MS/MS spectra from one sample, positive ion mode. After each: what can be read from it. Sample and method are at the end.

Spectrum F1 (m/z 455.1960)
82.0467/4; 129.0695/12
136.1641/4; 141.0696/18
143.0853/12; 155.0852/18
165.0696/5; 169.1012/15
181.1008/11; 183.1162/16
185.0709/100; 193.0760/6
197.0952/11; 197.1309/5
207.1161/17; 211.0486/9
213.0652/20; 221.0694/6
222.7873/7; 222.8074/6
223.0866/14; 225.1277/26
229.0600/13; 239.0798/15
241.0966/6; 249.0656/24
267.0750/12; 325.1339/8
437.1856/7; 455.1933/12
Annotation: Fragments with one fitting formula: 169.1012 C13H13+, 143.0853 C11H11+, 141.0696 C11H9+. It comes off at 314 s.

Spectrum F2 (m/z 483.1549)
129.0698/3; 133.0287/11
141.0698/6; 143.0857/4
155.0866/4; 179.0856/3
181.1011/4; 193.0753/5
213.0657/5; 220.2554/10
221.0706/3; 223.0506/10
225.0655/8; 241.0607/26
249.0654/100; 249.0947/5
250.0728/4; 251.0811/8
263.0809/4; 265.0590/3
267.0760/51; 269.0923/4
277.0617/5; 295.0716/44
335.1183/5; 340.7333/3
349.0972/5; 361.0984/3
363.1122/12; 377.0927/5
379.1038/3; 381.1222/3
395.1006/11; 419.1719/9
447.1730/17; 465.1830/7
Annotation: Ranked ion formulas (unconfirmed): C28H23N2O6+ (75% of fragment height). Fragments with one fitting formula: 141.0698 C11H9+. It comes off at 329 s.

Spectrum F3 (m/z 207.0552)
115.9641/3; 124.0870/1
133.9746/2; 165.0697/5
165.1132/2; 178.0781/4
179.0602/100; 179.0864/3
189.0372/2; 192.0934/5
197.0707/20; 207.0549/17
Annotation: Likely phenazine-1-carboxylic acid, O=C(O)c1cccc2nc3ccccc3nc12 (C13H8N2O2, [M+H-H2O]+). This scan alone may not settle the call. It comes off at 319 s.
Chance of each structure for C13H8N2O2 [M+H-H2O]+: phenazine-1-carboxylic acid, O=C(O)c1cccc2nc3ccccc3nc12 (0.82); something else (0.18)

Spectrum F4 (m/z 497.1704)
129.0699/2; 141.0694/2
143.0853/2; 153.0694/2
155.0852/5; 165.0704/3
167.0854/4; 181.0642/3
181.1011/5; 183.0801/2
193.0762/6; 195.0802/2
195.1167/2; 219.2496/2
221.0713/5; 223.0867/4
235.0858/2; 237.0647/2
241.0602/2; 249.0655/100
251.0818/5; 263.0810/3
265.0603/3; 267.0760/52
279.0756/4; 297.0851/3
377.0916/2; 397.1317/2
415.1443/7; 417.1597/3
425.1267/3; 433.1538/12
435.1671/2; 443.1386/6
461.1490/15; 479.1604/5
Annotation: Tentative composition C29H25N2O6+. It comes off at 327 s.

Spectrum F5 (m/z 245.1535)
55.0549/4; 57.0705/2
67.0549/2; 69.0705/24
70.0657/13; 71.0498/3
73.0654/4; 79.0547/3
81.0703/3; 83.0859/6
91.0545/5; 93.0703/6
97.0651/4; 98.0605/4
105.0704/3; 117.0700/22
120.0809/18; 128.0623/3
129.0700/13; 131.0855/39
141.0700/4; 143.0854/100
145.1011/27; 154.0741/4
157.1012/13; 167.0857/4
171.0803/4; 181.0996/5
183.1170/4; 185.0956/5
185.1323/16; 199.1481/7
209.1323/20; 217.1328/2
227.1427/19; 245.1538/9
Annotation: Neutral losses: H2O to 227.1427, 2 H2O to 209.1323, C2H4O2 to 185.1323. Fragments with one fitting formula: 157.1012 C12H13+, 145.1011 C11H13+, 143.0854 C11H11+, 131.0855 C10H11+, 117.0700 C9H9+. It comes off at 324 s.

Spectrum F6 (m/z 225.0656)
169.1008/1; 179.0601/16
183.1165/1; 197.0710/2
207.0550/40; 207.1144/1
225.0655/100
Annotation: Likely phenazine-1-carboxylic acid, O=C(O)c1cccc2nc3ccccc3nc12 (C13H8N2O2, [M+H]+). Class: Diazanaphthalenes. It comes off at 321 s.
Chance of each structure for C13H8N2O2 [M+H]+: phenazine-1-carboxylic acid, O=C(O)c1cccc2nc3ccccc3nc12 (0.90); something else (0.10)

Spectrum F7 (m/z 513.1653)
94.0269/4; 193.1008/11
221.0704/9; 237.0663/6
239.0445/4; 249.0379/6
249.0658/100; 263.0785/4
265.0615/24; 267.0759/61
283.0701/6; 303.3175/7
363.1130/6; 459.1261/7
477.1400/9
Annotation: Unknown. It comes off at 318 s.

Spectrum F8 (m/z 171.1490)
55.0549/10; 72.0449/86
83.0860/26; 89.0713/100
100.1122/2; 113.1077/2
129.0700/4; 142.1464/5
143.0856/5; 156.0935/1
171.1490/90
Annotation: Likely formula C9H18N2O ([M+H]+, ion C9H19N2O+). It comes off at 314 s.
Chance of each structure for C9H18N2O [M+H]+: 3-Cyclohexyl-1,1-dimethylurea, CN(C)C(=O)NC1CCCCC1 (0.28); something else (0.72)

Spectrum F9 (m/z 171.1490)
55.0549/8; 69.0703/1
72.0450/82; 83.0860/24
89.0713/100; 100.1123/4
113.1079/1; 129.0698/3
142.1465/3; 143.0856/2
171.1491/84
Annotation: Likely formula C9H18N2O ([M+H]+, ion C9H19N2O+). It comes off at 325 s.
Chance of each structure for C9H18N2O [M+H]+: 3-Cyclohexyl-1,1-dimethylurea, CN(C)C(=O)NC1CCCCC1 (0.28); something else (0.72)

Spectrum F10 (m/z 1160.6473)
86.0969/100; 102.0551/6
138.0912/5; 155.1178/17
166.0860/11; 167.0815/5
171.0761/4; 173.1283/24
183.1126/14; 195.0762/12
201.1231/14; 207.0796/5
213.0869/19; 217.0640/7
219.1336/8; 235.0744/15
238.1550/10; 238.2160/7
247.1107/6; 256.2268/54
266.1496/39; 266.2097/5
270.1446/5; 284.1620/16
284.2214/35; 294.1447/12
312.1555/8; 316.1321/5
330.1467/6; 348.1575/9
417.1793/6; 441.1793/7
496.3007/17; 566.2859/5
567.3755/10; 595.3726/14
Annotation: Fragments with one fitting formula: 173.1283 C8H17N2O2+, 155.1178 C8H15N2O+, 138.0912 C8H12NO+, 102.0551 C4H8NO2+, 86.0969 C5H12N+. Possible markers: 86.0969 (leucine or isoleucine immonium). It comes off at 326 s.

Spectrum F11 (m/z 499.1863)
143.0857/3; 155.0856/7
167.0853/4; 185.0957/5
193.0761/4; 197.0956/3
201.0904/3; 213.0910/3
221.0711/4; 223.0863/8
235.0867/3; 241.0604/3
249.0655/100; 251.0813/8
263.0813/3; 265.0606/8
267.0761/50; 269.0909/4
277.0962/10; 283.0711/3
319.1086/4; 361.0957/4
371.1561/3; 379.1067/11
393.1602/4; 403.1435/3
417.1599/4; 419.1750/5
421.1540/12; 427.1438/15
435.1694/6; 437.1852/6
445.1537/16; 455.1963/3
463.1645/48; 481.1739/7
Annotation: Tentative composition C29H27N2O6+. It comes off at 324 s.

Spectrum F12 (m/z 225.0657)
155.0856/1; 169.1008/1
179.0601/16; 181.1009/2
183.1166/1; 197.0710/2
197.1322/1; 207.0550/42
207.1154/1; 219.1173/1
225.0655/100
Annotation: Likely phenazine-1-carboxylic acid, O=C(O)c1cccc2nc3ccccc3nc12 (C13H8N2O2, [M+H]+). Class: Diazanaphthalenes. It comes off at 316 s.
Chance of each structure for C13H8N2O2 [M+H]+: phenazine-1-carboxylic acid, O=C(O)c1cccc2nc3ccccc3nc12 (0.90); something else (0.10)

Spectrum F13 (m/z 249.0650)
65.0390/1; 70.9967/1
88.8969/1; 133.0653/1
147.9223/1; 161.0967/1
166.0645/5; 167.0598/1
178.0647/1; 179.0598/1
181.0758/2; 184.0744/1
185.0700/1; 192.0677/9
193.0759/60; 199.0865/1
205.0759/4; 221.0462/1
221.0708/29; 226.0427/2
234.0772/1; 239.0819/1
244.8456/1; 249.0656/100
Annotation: Tentative composition C15H9N2O2+. May be an in-source fragment. It comes off at 318 s.

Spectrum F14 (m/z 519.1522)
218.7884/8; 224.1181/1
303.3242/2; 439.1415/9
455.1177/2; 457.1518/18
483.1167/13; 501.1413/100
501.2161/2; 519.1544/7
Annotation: Tentative composition C29H24N2NaO6+. This ion alone may not settle the call. It comes off at 315 s.

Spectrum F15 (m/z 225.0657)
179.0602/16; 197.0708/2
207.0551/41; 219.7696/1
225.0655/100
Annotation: Likely phenazine-1-carboxylic acid, O=C(O)c1cccc2nc3ccccc3nc12 (C13H8N2O2, [M+H]+). Class: Diazanaphthalenes. It comes off at 327 s.
Chance of each structure for C13H8N2O2 [M+H]+: phenazine-1-carboxylic acid, O=C(O)c1cccc2nc3ccccc3nc12 (0.90); something else (0.10)

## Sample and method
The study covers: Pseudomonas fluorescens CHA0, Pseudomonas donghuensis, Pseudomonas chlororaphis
Acquired on: Q Exactive HF
Preparation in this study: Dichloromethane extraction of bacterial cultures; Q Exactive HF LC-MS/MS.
Extract: dichloromethane
Study: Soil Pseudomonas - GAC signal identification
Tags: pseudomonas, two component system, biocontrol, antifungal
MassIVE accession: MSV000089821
